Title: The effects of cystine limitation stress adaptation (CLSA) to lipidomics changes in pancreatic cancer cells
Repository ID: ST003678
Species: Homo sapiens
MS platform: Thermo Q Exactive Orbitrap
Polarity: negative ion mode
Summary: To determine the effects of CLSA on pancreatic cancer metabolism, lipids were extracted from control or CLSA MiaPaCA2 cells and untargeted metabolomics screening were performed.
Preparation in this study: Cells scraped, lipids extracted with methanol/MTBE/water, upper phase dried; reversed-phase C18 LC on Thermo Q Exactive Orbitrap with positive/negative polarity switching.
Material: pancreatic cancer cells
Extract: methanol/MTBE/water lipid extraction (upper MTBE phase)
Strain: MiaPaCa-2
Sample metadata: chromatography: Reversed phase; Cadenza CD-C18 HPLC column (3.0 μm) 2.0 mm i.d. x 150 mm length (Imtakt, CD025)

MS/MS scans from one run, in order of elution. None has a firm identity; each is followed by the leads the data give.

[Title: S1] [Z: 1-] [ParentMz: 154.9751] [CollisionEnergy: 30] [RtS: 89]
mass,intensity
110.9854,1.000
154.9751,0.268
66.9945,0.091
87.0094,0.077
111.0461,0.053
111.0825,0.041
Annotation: Losses from the precursor: CO2 to 110.9854. By mass alone: 87.0094 C3H3O3-. Formula candidates: C3H4ClO5- (score 0.29, explains 62%).

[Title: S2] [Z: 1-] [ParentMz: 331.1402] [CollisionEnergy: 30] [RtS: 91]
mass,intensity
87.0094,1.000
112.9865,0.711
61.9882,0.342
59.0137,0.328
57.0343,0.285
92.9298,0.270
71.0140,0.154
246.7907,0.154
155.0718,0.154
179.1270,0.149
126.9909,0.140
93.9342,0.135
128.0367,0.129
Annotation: By mass alone: 155.0718 C8H11O3-, 87.0094 C3H3O3-, 71.0140 C3H3O2-, 59.0137 C2H3O2-, 57.0343 C3H5O-.

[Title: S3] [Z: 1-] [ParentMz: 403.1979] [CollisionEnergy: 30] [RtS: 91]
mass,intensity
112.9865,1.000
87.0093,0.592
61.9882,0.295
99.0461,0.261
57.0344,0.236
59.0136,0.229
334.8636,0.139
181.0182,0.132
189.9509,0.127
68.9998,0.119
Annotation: Tentative composition C19H31O9-. The call may need more than this one scan. Much of the strong signal is not assigned to this ion.

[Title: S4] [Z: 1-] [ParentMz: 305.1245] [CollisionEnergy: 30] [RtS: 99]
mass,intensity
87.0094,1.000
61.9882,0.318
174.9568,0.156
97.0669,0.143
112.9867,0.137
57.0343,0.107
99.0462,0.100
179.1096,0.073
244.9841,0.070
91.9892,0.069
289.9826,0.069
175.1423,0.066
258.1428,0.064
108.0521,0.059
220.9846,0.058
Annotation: By mass alone: 87.0094 C3H3O3-, 57.0343 C3H5O-. Formula candidates: C14H17N4O4- (score 0.09, explains 35%).

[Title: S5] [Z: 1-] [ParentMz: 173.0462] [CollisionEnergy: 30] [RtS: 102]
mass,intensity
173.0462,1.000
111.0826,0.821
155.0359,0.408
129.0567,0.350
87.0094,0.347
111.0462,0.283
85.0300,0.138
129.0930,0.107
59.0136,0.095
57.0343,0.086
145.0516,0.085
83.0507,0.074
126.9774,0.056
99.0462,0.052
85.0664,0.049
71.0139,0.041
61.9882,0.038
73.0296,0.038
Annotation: The ion is C7H9O5-. (p = 0.91).
Peak assignments: 57.0343 = C3H5O- loss of C4H4O4; 59.0136 = C2H3O2- loss of C5H6O3; 71.0139 = C3H3O2- loss of C4H6O3; 73.0296 = C3H5O2- loss of C4H4O3; 83.0507 = C5H7O- loss of C2H2O4; 85.0300 = C4H5O2- loss of C3H4O3; 85.0664 = C5H9O- loss of C2O4; 87.0094 = C3H3O3- loss of C4H6O2; 99.0462 = C5H7O2- loss of C2H2O3; 111.0462 = C6H7O2- loss of CH2O3; 129.0567 = C6H9O3- loss of CO2; 145.0516 = C6H9O4- loss of CO; 155.0359 = C7H7O4- loss of H2O; 173.0462 = C7H9O5- (precursor)

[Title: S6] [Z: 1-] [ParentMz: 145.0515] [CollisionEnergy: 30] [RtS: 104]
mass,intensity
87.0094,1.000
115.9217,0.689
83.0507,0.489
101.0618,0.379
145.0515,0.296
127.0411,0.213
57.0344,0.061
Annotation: Tentative composition C6H9O4-. (p = 0.90).
Peak assignments: 57.0344 = C3H5O- loss of C3H4O3; 83.0507 = C5H7O- loss of CH2O3; 87.0094 = C3H3O3- loss of C3H6O; 101.0618 = C5H9O2- loss of CO2; 127.0411 = C6H7O3- loss of H2O; 145.0515 = C6H9O4- (precursor)

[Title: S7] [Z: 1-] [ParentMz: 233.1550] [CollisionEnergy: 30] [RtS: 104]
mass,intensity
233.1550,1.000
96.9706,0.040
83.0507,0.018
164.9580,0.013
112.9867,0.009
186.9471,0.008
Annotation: Tentative composition C15H21O2-. A better scan would help confirm this.

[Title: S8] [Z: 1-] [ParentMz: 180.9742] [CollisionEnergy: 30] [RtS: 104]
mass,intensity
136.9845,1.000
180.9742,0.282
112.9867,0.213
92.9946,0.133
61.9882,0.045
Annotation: Likely inorganic or metal-containing ion. (p = 0.80)

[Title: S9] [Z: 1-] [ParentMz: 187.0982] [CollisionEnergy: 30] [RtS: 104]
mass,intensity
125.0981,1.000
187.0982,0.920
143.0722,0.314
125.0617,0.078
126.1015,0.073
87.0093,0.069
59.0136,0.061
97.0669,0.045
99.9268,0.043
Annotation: Likely formula C9H16O4 ([M-H]-, ion C9H15O4-). (p = 0.89).
Ranked candidates for C9H16O4 [M-H]-: 0.17 Azelaic acid, O=C(O)CCCCCCCC(=O)O; 0.04 Aspinonene, CC(O)C=CC(O)(CO)C1OC1C; 0.79 not listed
Peak assignments: 59.0136 = C2H3O2- loss of C7H12O2; 87.0093 = C3H3O3- loss of C6H12O; 97.0669 = C6H9O- loss of C3H6O3; 125.0617 = C7H9O2- loss of C2H6O2; 125.0981 = C8H13O- loss of CH2O3; 143.0722 = C7H11O3- loss of C2H4O; 187.0982 = C9H15O4- (precursor)

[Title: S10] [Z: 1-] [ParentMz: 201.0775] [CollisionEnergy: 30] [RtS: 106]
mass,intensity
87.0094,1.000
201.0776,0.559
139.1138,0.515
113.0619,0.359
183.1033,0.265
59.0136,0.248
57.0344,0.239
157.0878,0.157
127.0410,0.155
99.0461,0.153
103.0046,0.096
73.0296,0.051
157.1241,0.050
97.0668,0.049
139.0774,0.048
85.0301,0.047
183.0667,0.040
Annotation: Tentative composition C9H13O5-. (p = 0.85).
Peak assignments: 57.0344 = C3H5O- loss of C6H8O4; 59.0136 = C2H3O2- loss of C7H10O3; 73.0296 = C3H5O2- loss of C6H8O3; 85.0301 = C4H5O2- loss of C5H8O3; 87.0094 = C3H3O3- loss of C6H10O2; 97.0668 = C6H9O- loss of C3H4O4; 99.0461 = C5H7O2- loss of C4H6O3; 103.0046 = C3H3O4- loss of C6H10O; 113.0619 = C6H9O2- loss of C3H4O3; 127.0410 = C6H7O3- loss of C3H6O2; 139.0774 = C8H11O2- loss of CH2O3; 157.0878 = C8H13O3- loss of CO2; 183.0667 = C9H11O4- loss of H2O; 201.0776 = C9H13O5- (precursor)

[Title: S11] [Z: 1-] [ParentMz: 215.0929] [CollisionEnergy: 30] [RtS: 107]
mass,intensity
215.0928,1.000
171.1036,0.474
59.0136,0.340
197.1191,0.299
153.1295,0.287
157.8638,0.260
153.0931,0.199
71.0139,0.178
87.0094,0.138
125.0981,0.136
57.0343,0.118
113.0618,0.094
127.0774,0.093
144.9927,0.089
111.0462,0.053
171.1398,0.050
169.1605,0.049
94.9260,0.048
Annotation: Tentative composition C10H15O5-. (p = 0.84) The spectrum may be mixed.
Peak assignments: 57.0343 = C3H5O- loss of C7H10O4; 59.0136 = C2H3O2- loss of C8H12O3; 71.0139 = C3H3O2- loss of C7H12O3; 87.0094 = C3H3O3- loss of C7H12O2; 111.0462 = C6H7O2- loss of C4H8O3; 113.0618 = C6H9O2- loss of C4H6O3; 125.0981 = C8H13O- loss of C2H2O4; 127.0774 = C7H11O2- loss of C3H4O3; 153.0931 = C9H13O2- loss of CH2O3; 171.1036 = C9H15O3- loss of CO2; 215.0928 = C10H15O5- (precursor)

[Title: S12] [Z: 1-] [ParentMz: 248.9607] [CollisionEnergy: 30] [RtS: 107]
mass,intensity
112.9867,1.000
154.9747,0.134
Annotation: Likely inorganic or metal-containing ion. A better scan would help confirm this. (p = 0.78)

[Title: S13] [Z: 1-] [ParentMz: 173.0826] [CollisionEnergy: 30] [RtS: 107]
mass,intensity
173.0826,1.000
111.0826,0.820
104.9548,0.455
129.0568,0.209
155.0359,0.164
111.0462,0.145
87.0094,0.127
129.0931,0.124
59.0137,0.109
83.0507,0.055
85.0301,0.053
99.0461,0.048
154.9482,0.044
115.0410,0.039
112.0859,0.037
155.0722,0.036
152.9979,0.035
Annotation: Likely formula C8H14O4 ([M-H]-, ion C8H13O4-). (p = 0.88).
Peak assignments: 59.0137 = C2H3O2- loss of C6H10O2; 83.0507 = C5H7O- loss of C3H6O3; 85.0301 = C4H5O2- loss of C4H8O2; 87.0094 = C3H3O3- loss of C5H10O; 99.0461 = C5H7O2- loss of C3H6O2; 111.0462 = C6H7O2- loss of C2H6O2; 111.0826 = C7H11O- loss of CH2O3; 115.0410 = C5H7O3- loss of C3H6O; 129.0568 = C6H9O3- loss of C2H4O; 129.0931 = C7H13O2- loss of CO2; 155.0722 = C8H11O3- loss of H2O; 173.0826 = C8H13O4- (precursor)

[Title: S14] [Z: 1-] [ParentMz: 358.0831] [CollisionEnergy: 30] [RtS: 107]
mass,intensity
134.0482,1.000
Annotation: Formula candidates: C15H15F3N3O2S- (score 0.70, explains 74%); C20H12N3O4- (score 0.28, explains 63%). Top candidate: [M-H]- of C15H16F3N3O2S.

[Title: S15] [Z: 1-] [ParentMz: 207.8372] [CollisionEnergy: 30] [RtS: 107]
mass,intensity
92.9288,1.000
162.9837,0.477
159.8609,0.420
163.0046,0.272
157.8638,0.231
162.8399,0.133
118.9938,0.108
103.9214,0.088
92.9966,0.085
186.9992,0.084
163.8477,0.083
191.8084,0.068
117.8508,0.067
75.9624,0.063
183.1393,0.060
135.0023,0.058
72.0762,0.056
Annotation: Likely inorganic or metal-containing ion. (p = 0.65)
